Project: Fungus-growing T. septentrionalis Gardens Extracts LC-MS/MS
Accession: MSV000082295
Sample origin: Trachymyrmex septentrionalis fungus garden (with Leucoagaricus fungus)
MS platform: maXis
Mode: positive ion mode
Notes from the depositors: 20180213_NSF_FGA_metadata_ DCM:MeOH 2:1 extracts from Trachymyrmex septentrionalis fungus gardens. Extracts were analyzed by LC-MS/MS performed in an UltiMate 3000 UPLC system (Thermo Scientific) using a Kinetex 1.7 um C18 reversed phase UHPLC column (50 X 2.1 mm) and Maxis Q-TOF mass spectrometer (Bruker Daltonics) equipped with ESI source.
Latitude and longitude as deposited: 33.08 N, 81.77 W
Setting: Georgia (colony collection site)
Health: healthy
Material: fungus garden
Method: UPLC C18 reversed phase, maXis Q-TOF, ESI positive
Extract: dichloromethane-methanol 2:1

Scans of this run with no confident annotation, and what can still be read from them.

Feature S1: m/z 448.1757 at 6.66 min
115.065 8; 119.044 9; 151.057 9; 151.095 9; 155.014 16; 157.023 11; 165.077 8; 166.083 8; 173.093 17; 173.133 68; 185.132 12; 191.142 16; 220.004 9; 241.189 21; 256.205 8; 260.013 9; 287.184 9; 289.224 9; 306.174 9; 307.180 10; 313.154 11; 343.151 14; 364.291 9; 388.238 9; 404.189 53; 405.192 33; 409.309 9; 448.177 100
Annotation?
Small ions: 173.133 C13H17+. Formula: undetermined. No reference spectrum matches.

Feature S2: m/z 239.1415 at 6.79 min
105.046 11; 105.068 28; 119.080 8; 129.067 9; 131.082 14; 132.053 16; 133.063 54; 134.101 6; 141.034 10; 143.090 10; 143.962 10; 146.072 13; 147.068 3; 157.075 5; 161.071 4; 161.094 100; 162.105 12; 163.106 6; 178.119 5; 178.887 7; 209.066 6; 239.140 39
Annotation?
Tentative composition C17H19O+. This scan alone may not settle the call. Much of the strong signal is not assigned to this ion.

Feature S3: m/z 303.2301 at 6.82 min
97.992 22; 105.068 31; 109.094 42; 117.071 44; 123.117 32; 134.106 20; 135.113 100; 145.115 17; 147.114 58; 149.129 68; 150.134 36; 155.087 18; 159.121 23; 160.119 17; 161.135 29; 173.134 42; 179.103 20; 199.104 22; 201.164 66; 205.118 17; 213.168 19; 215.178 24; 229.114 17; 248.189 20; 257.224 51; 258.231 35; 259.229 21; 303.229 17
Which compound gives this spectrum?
The ion is C20H31O2+. Much of the strong signal is not assigned to this ion.

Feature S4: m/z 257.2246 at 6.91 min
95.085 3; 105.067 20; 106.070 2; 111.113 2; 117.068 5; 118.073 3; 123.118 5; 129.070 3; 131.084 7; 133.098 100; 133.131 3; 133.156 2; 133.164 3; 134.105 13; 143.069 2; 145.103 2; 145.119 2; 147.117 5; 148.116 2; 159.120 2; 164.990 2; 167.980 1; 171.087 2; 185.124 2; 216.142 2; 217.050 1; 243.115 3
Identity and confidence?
Tentative composition C19H29+. May be an in-source fragment. Much of the strong signal is not assigned to this ion.

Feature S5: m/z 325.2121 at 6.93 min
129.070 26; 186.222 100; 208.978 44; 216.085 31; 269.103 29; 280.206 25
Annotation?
The ion is C20H30NaO2+. This ion alone may not settle the call. Much of the strong signal is not assigned to this ion.

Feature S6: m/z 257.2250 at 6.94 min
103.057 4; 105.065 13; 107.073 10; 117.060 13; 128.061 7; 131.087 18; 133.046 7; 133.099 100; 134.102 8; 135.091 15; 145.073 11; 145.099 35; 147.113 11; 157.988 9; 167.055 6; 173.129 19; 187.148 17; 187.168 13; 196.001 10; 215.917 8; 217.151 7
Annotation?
Tentative composition C19H29+. May be an in-source fragment. Much of the strong signal is not assigned to this ion.

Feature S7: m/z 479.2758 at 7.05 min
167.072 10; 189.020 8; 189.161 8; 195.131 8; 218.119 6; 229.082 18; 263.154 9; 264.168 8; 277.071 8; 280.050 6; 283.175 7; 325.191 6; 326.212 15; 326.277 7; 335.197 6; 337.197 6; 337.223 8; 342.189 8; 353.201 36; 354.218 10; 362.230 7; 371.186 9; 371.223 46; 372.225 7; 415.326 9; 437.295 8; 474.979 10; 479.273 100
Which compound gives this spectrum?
Tentative formulas, best first: C25H39N2O7+ 0.10. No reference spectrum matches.

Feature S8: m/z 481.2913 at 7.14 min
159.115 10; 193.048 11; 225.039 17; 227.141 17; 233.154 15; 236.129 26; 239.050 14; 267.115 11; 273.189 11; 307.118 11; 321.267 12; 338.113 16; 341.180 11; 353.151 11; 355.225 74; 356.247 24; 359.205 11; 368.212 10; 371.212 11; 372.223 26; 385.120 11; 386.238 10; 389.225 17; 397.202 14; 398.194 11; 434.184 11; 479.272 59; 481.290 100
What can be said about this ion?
Tentative composition C28H42NaO5+. This scan alone may not settle the call.

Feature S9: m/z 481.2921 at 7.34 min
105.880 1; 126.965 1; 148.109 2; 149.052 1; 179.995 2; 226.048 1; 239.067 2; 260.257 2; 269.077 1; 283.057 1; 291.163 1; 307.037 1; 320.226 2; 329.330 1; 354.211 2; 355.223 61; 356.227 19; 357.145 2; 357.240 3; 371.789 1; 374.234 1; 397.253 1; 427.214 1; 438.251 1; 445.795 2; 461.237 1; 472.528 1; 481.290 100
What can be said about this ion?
Ion C28H42NaO5+, likely [M+Na]+ of C28H42O5; structure open.
Chance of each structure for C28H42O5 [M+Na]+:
  Chaxine B, CC(C)C(C)C=CC(C)C1CCC2C(=CC(=O)OC3(C)CCC(O)CC3=O)C(=O)CCC21C: 41%
  CC(C)C(C)C=CC(C)C1CCC2C(=CC(=O)OC3CCC(C)(O)C(=O)C3)C(=O)CCC21C: 4%
  other: 55%
Assigned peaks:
  m/z 481.290 precursor
  m/z 355.223 C21H32NaO3+

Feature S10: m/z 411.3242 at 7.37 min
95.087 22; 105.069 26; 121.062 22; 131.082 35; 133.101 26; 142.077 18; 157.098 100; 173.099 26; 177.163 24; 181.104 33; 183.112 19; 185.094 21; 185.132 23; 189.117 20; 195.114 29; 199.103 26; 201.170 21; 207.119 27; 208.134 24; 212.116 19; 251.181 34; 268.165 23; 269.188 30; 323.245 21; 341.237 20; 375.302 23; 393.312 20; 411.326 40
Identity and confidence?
Tentative composition C28H43O2+. Much of the strong signal is not assigned to this ion.

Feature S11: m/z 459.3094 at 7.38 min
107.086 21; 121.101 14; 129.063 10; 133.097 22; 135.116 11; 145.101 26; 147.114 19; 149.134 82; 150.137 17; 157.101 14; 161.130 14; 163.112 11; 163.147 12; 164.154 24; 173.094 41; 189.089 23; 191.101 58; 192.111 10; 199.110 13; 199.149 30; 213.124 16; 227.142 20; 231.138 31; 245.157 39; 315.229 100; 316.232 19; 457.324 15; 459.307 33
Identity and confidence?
Tentative composition C28H43O5+. This scan alone may not settle the call.

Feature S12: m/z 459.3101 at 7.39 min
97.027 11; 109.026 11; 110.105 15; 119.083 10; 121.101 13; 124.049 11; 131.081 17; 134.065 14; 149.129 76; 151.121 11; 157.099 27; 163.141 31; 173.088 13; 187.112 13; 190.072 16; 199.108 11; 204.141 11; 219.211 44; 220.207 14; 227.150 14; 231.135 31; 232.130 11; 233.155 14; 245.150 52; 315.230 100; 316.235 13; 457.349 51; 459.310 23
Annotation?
Tentative composition C28H43O5+. This scan alone may not settle the call. Much of the strong signal is not assigned to this ion.

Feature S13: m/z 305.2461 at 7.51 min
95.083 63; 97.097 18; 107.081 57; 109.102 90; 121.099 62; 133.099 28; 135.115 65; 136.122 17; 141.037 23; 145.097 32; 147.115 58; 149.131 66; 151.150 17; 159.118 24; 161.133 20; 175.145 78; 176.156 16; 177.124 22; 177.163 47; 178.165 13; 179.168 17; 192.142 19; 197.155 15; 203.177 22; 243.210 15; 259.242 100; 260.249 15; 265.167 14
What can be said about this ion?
The ion is C20H33O2+. Much of the strong signal is not assigned to this ion.

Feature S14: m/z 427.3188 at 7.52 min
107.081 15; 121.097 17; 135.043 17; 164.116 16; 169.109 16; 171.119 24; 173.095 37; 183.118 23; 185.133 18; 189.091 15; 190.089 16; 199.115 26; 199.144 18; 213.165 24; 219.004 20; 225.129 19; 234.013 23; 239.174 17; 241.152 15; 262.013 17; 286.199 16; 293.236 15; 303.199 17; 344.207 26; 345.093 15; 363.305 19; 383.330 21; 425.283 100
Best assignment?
Tentative composition C28H43O3+. This scan alone may not settle the call. Much of the strong signal is not assigned to this ion.

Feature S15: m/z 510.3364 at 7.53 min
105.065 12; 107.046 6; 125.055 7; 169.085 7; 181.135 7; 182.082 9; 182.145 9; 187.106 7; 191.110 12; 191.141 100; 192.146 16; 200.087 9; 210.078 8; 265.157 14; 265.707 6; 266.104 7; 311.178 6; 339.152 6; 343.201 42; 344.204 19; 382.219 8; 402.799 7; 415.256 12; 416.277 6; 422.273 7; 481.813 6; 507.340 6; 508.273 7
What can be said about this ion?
Tentative composition C35H44NO2+. This scan alone may not settle the call. Much of the strong signal is not assigned to this ion.

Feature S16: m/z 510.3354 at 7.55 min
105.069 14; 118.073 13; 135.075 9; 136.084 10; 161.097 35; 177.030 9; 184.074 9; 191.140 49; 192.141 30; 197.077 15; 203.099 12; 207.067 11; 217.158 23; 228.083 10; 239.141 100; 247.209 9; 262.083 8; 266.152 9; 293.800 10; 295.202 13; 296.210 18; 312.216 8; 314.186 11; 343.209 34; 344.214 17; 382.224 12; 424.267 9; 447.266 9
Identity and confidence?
Tentative composition C35H44NO2+. This scan alone may not settle the call.

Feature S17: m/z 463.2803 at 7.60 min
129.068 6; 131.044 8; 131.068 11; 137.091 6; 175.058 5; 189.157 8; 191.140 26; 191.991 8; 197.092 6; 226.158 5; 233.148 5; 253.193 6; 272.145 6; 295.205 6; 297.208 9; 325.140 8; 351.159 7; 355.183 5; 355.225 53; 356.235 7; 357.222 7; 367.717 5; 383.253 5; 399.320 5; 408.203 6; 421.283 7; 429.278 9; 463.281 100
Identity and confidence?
Tentative composition C28H40NaO4+. This scan alone may not settle the call.
Chance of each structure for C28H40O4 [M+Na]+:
  Jiangxienone, CC(C)C(C)C=CC(C)C1CCC2C(=CC(=O)OC3(C)CCC=CC3=O)C(=O)CCC21C: 25%
  other: 75%
Assigned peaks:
  m/z 463.281 precursor
  m/z 351.159 C20H24NaO4+
  m/z 325.140 C18H22NaO4+
  m/z 297.208 C17H29O4+
  m/z 191.140 C11H20NaO+

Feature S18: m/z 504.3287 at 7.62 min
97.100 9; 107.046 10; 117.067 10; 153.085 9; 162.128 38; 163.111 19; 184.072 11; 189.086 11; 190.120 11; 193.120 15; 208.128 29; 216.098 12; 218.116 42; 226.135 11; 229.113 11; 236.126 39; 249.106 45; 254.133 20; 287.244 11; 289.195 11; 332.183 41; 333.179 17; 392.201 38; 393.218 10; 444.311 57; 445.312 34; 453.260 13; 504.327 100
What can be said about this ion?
Ion C27H47NNaO6+, likely [M+Na]+ of C27H47NO6; structure open. This scan alone may not settle the call.
Assigned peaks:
  m/z 504.327 precursor
  m/z 332.183 C17H27NNaO4+
  m/z 236.126 C11H19NNaO3+
  m/z 218.116 C11H17NNaO2+
  m/z 193.120 C10H18NaO2+
  m/z 190.120 C10H17NNaO+
  m/z 163.111 C11H15O+
  m/z 162.128 C11H16N+
  m/z 107.046 C5H8NaO+
  m/z 97.100 C7H13+

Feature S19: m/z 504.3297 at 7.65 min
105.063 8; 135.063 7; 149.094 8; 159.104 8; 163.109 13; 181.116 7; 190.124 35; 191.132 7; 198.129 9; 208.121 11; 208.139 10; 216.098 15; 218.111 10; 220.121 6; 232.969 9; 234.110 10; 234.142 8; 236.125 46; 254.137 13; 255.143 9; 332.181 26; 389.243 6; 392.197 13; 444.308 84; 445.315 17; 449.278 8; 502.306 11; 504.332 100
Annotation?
Ion C27H47NNaO6+, likely [M+Na]+ of C27H47NO6; structure open. This scan alone may not settle the call.
Assigned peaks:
  m/z 504.332 precursor
  m/z 445.315 C25H44NNaO4+•
  m/z 444.308 C25H43NNaO4+ loss of C2H4O2
  m/z 332.181 C17H27NNaO4+
  m/z 254.137 C11H21NNaO4+
  m/z 236.125 C11H19NNaO3+
  m/z 234.110 C11H17NNaO3+
  m/z 218.111 C17H14+•
  m/z 216.098 C11H15NNaO2+
  m/z 198.129 C14H16N+
  m/z 190.124 C12H16NO+
  m/z 163.109 C9H16NaO+
  m/z 149.094 C8H14NaO+
